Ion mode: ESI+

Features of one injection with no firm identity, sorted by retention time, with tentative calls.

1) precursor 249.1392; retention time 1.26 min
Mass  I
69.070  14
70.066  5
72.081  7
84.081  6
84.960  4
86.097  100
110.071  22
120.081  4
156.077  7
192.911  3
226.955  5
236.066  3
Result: Tentative formulas, best first: C17H17N2+ (60% of fragment height). If right, neutral C17H16N2, [M+H]+. If C17H17N2+: fragments: 84.081 C5H10N+, 72.081 C4H10N+, 70.066 C4H8N+, 69.070 C5H9+.

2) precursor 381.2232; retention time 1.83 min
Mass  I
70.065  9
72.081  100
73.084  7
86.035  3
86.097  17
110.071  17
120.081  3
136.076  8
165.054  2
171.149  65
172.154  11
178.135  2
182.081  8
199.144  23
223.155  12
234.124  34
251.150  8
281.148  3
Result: Low-mass fragments fit 136.076 C8H10NO+, 110.071 C5H8N3+, 86.097 C5H12N+, 72.081 C4H10N+, 70.065 C4H8N+.

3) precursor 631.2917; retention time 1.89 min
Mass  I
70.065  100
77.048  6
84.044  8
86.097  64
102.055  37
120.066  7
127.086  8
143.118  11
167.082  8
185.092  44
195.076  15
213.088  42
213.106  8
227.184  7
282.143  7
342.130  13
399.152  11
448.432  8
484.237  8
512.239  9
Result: Low-mass fragments fit 143.118 C7H15N2O+, 120.066 C4H10NO3+, 102.055 C4H8NO2+, 86.097 C5H12N+, 84.044 C4H6NO+, 70.065 C4H8N+. Tentative formulas, best first: C25H47N2O16+ (87% of fragment height).

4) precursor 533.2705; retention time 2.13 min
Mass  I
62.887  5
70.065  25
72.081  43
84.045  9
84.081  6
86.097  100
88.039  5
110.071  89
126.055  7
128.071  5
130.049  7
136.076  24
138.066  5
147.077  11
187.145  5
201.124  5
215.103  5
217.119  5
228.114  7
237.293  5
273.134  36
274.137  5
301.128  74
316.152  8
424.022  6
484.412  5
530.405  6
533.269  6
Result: C25H37N6O7+; most likely C25H36N6O7 as [M+H]+. No structure assigned. Class: Polypeptides. A better scan would help confirm this. Confidence 0.84.
Ranked candidates for C25H36N6O7 [M+H]+: CC(C)CC(NC(=O)C(NC(=O)C(Cc1ccc(O)cc1)NC(=O)C(N)Cc1cnc[nH]1)C(C)O)C(=O)O (in silico) 6%; CCC(C)C(NC(=O)C(NC(=O)C(Cc1ccc(O)cc1)NC(=O)C(N)Cc1cnc[nH]1)C(C)O)C(=O)O (in silico) 5%; other 89%
Annotated peaks: 533.269 C25H37N6O7+ precursor; 228.114 C13H14N3O+; 217.119 C9H17N2O4+; 201.124 C9H17N2O3+; 187.145 C9H19N2O2+; 147.077 C5H11N2O3+; 138.066 C6H8N3O+; 136.076 C8H10NO+; 130.049 C5H8NO3+; 128.071 C6H10NO2+; 126.055 C6H8NO2+; 110.071 C5H8N3+; 88.039 C3H6NO2+; 86.097 C5H12N+; 84.081 C5H10N+; 84.045 C4H6NO+; 72.081 C4H10N+; 70.065 C4H8N+

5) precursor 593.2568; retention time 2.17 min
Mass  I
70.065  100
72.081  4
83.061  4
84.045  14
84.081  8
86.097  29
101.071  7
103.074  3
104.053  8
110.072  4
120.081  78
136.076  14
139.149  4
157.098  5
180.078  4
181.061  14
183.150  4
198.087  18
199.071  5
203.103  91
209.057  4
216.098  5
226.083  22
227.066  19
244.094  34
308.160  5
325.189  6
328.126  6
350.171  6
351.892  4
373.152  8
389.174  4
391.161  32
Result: Ion formula probably C26H37N6O10+. Class: Polypeptides. Confidence 0.65.
Ranked candidates for C26H36N6O10 [M+H]+: NC(=O)CC(NC(=O)C(N)CCC(=O)O)C(=O)NC(Cc1ccccc1)C(=O)N1CCCC1C(=O)NC(CO)C(=O)O (in silico) 11%; other 89%
Annotated peaks: 350.171 C17H24N3O5+; 328.126 C12H18N5O6+; 244.094 C9H14N3O5+; 227.066 C9H11N2O5+; 226.083 C9H12N3O4+; 216.098 C8H14N3O4+; 203.103 C8H15N2O4+; 199.071 C8H11N2O4+; 198.087 C8H12N3O3+; 183.150 C10H19N2O+; 181.061 C8H9N2O3+; 157.098 C7H13N2O2+; 136.076 C8H10NO+; 120.081 C8H10N+; 110.072 C5H8N3+; 101.071 C4H9N2O+; 86.097 C5H12N+; 84.081 C5H10N+; 84.045 C4H6NO+; 70.065 C4H8N+

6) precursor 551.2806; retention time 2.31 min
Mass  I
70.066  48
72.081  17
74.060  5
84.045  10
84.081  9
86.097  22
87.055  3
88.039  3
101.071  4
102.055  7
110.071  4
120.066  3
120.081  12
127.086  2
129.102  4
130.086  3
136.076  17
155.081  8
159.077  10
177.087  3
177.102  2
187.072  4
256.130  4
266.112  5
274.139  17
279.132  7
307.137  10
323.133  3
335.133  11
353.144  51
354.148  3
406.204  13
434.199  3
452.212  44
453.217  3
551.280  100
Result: Ion formula probably C23H40N6NaO8+. Confidence 0.53.
Annotated peaks: 551.280 C23H40N6NaO8+ precursor; 434.199 C18H29N5NaO6+; 274.139 C11H20N3O5+; 266.112 C10H17N3NaO4+; 177.102 C10H13N2O+; 159.077 C6H11N2O3+; 155.081 C7H11N2O2+; 136.076 C8H10NO+; 130.086 C6H12NO2+; 129.102 C6H13N2O+; 127.086 C6H11N2O+; 120.081 C8H10N+; 120.066 C4H10NO3+; 110.071 C5H8N3+; 102.055 C4H8NO2+; 101.071 C4H9N2O+; 88.039 C3H6NO2+; 87.055 C3H7N2O+; 86.097 C5H12N+; 84.081 C5H10N+; 84.045 C4H6NO+; 74.060 C3H8NO+; 72.081 C4H10N+; 70.066 C4H8N+

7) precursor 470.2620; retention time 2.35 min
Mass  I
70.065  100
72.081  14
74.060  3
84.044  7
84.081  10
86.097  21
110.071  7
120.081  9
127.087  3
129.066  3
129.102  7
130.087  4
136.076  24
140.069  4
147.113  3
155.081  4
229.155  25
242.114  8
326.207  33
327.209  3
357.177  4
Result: Low-mass fragments fit 136.076 C8H10NO+, 129.102 C6H13N2O+, 120.081 C8H10N+, 110.071 C5H8N3+, 86.097 C5H12N+, 84.081 C5H10N+, 84.044 C4H6NO+, 72.081 C4H10N+, 70.065 C4H8N+.

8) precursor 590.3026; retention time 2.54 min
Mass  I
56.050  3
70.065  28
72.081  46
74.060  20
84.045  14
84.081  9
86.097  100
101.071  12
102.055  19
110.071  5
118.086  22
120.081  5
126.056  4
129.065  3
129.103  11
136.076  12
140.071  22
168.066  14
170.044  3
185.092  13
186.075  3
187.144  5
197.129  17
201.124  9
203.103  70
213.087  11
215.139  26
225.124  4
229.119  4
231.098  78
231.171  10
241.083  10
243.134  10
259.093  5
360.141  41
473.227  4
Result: Low-mass fragments fit 168.066 C8H10NO3+, 136.076 C8H10NO+, 129.103 C6H13N2O+, 120.081 C8H10N+, 118.086 C5H12NO2+, 102.055 C4H8NO2+, 101.071 C4H9N2O+, 86.097 C5H12N+, 84.081 C5H10N+, 84.045 C4H6NO+, 74.060 C3H8NO+, 72.081 C4H10N+, 70.065 C4H8N+.

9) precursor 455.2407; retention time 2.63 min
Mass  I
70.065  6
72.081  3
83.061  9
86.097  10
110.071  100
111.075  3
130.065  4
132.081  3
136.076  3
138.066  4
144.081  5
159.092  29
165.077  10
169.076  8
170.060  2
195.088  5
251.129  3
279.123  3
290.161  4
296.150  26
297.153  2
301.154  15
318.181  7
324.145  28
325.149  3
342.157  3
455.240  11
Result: C23H31N6O4+; most likely C23H30N6O4 as [M+H]+. No structure assigned. Confidence 0.95.
Ranked candidates for C23H30N6O4 [M+H]+: CCC(C)C(NC(=O)C(Cc1c[nH]c2ccccc12)NC(=O)C(N)Cc1cnc[nH]1)C(=O)O 11%; CC(C)CC(NC(=O)C(Cc1c[nH]c2ccccc12)NC(=O)C(N)Cc1cnc[nH]1)C(=O)O 7%; other 82%
Annotated peaks: 455.240 C23H31N6O4+ precursor; 324.145 C17H18N5O2+; 318.181 C17H24N3O3+; 301.154 C17H21N2O3+; 296.150 C16H18N5O+; 290.161 C14H20N5O2+; 195.088 C8H11N4O2+; 169.076 C11H9N2+; 165.077 C7H9N4O+; 159.092 C10H11N2+; 144.081 C10H10N+; 130.065 C9H8N+; 110.071 C5H8N3+; 86.097 C5H12N+; 83.061 C4H7N2+; 70.065 C4H8N+

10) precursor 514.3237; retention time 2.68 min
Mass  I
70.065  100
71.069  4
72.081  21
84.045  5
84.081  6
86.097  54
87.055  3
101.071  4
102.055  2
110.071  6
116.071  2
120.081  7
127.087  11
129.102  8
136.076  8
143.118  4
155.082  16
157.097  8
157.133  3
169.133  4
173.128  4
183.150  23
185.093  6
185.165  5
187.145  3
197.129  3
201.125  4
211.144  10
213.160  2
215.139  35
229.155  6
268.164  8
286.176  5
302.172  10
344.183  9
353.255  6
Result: C24H44N5O7+; most likely C24H43N5O7 as [M+H]+. No structure assigned. Class: Polypeptides. A better scan would help confirm this. Confidence 0.92.
Annotated peaks: 344.183 C15H26N3O6+; 302.172 C13H24N3O5+; 286.176 C13H24N3O4+; 268.164 C13H22N3O3+; 229.155 C11H21N2O3+; 215.139 C10H19N2O3+; 211.144 C11H19N2O2+; 185.165 C10H21N2O+; 185.093 C8H13N2O3+; 183.150 C10H19N2O+; 173.128 C8H17N2O2+; 169.133 C9H17N2O+; 157.097 C7H13N2O2+; 155.082 C7H11N2O2+; 143.118 C7H15N2O+; 136.076 C8H10NO+; 129.102 C6H13N2O+; 127.087 C6H11N2O+; 120.081 C8H10N+; 110.071 C5H8N3+; 101.071 C4H9N2O+; 86.097 C5H12N+; 84.081 C5H10N+; 84.045 C4H6NO+; 72.081 C4H10N+; 70.065 C4H8N+

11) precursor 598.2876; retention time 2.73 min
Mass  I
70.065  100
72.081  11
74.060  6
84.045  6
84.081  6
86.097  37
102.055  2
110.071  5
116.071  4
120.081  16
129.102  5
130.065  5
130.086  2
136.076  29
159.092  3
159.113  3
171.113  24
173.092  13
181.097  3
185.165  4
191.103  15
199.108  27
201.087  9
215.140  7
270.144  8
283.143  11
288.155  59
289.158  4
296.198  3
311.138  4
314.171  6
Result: Ion formula probably C30H40N5O8+. Confidence 0.80.
Annotated peaks: 314.171 C14H24N3O5+; 311.138 C18H19N2O3+; 288.155 C12H22N3O5+; 270.144 C12H20N3O4+; 215.140 C10H19N2O3+; 201.087 C8H13N2O4+; 199.108 C9H15N2O3+; 191.103 C7H15N2O4+; 185.165 C10H21N2O+; 173.092 C7H13N2O3+; 171.113 C8H15N2O2+; 136.076 C8H10NO+; 130.065 C9H8N+; 129.102 C6H13N2O+; 120.081 C8H10N+; 110.071 C5H8N3+; 86.097 C5H12N+; 84.081 C5H10N+; 84.045 C4H6NO+; 74.060 C3H8NO+; 72.081 C4H10N+; 70.065 C4H8N+

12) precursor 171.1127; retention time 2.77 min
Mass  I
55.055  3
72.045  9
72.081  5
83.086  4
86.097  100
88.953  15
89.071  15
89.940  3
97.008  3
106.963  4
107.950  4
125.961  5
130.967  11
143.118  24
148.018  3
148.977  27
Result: C8H15N2O2+; most likely C8H14N2O2 as [M+H]+. No structure assigned. Confidence 0.71.
Ranked candidates for C8H14N2O2 [M+H]+: 2-methyl-5-propan-2-yl-2,5-dihydropyrazine-3,6-diol, CC1N=C(O)C(C(C)C)N=C1O 6%; 3-(2-methylpropyl)piperazine-2,5-dione, CC(C)CC1NC(=O)CNC1=O 4%; other 90%
Annotated peaks: 143.118 C7H15N2O+ loss of CO; 89.071 C3H9N2O+ loss of C5H6O; 86.097 C5H12N+ loss of C3H3NO2; 72.081 C4H10N+ loss of C4H5NO2; 72.045 C3H6NO+ loss of C5H9NO

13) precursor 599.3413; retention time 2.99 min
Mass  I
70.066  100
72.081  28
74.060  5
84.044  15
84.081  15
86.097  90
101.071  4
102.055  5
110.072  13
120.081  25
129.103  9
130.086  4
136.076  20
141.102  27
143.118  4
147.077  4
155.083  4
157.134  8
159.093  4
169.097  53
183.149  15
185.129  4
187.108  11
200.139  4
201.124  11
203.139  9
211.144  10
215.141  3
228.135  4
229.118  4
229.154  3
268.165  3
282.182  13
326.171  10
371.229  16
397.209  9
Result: C27H47N6O9+; most likely C27H46N6O9 as [M+H]+. No structure assigned. Class: Polypeptides. A better scan would help confirm this. Confidence 0.89.
Annotated peaks: 397.209 C18H29N4O6+; 326.171 C15H24N3O5+; 282.182 C14H24N3O3+; 229.118 C10H17N2O4+; 228.135 C10H18N3O3+; 211.144 C11H19N2O2+; 203.139 C9H19N2O3+; 201.124 C9H17N2O3+; 200.139 C9H18N3O2+; 187.108 C8H15N2O3+; 185.129 C9H17N2O2+; 183.149 C10H19N2O+; 169.097 C8H13N2O2+; 157.134 C8H17N2O+; 155.083 C7H11N2O2+; 147.077 C5H11N2O3+; 143.118 C7H15N2O+; 141.102 C7H13N2O+; 136.076 C8H10NO+; 129.103 C6H13N2O+; 120.081 C8H10N+; 110.072 C5H8N3+; 102.055 C4H8NO2+; 86.097 C5H12N+; 84.081 C5H10N+; 84.044 C4H6NO+; 74.060 C3H8NO+; 72.081 C4H10N+; 70.066 C4H8N+

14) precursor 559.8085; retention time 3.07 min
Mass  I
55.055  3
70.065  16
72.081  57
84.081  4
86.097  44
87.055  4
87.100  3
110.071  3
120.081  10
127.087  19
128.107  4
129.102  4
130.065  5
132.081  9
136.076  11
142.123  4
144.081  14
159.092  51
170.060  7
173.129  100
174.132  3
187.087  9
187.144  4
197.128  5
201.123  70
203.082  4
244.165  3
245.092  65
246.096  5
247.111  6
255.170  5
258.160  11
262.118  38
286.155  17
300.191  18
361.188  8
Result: Low-mass fragments fit 159.092 C10H11N2+, 144.081 C10H10N+, 136.076 C8H10NO+, 132.081 C9H10N+, 130.065 C9H8N+, 120.081 C8H10N+, 86.097 C5H12N+, 72.081 C4H10N+, 70.065 C4H8N+.

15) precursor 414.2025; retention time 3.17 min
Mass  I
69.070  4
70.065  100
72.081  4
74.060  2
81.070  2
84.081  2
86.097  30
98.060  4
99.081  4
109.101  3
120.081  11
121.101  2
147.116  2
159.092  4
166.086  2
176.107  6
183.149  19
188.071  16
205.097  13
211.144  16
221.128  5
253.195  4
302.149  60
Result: Ion formula probably C22H28N3O5+. Confidence 0.63.
Annotated peaks: 302.149 C16H20N3O3+; 253.195 C19H25+; 221.128 C12H17N2O2+; 211.144 C11H19N2O2+; 205.097 C11H13N2O2+; 188.071 C11H10NO2+; 183.149 C10H19N2O+; 176.107 C11H14NO+; 159.092 C10H11N2+; 120.081 C8H10N+; 86.097 C5H12N+; 72.081 C4H10N+; 70.065 C4H8N+

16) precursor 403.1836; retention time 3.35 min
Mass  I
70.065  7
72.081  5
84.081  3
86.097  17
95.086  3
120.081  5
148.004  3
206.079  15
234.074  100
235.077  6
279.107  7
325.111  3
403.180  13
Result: Low-mass fragments fit 120.081 C8H10N+, 86.097 C5H12N+, 72.081 C4H10N+, 70.065 C4H8N+.
